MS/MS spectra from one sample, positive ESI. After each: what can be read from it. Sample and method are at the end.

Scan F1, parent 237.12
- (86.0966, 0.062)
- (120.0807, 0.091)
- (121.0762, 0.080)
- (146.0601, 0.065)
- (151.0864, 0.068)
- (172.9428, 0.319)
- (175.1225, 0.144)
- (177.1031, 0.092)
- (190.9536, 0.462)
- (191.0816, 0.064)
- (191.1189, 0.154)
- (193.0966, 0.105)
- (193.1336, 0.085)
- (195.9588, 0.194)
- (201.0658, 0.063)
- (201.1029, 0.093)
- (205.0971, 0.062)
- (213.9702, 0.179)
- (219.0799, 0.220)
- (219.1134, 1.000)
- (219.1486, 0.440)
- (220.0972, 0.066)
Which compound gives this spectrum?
By mass alone: 86.0966 C5H12N+. Formula: undetermined. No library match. It comes off at 40 s.

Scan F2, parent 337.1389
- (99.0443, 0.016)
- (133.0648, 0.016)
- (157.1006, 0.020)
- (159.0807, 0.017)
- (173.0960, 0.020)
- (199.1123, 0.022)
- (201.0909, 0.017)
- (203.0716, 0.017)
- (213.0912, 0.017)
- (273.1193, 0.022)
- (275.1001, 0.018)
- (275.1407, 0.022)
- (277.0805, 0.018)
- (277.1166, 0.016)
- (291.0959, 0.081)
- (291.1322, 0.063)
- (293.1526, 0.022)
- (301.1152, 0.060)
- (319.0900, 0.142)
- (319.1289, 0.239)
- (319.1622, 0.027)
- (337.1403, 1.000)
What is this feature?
By mass alone: 99.0443 C5H7O2+. Formula: undetermined. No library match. It comes off at 86 s.

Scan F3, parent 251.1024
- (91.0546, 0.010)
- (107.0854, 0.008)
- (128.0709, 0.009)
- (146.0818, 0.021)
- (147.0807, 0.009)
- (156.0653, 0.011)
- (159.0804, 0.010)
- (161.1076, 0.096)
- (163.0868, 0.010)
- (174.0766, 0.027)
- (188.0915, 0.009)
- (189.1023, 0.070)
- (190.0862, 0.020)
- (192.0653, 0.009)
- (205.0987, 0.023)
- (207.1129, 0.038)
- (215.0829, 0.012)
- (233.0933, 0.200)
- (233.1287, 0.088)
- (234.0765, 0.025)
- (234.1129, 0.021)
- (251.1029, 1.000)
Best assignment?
By mass alone: 161.1076 C10H13N2+, 156.0653 C7H10NO3+, 146.0818 C6H12NO3+. Formula: undetermined. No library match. It comes off at 90 s.

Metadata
Source given for the study: environmental samples
Acquired on: Q Exactive
Sample metadata: method: C18 reverse phase, positive ESI, Q Exactive; latitude and longitude as deposited: 34.85 N, 121.47 W; material: seawater dissolved organic matter; extract: PPL solid-phase extraction, methanol elution
Data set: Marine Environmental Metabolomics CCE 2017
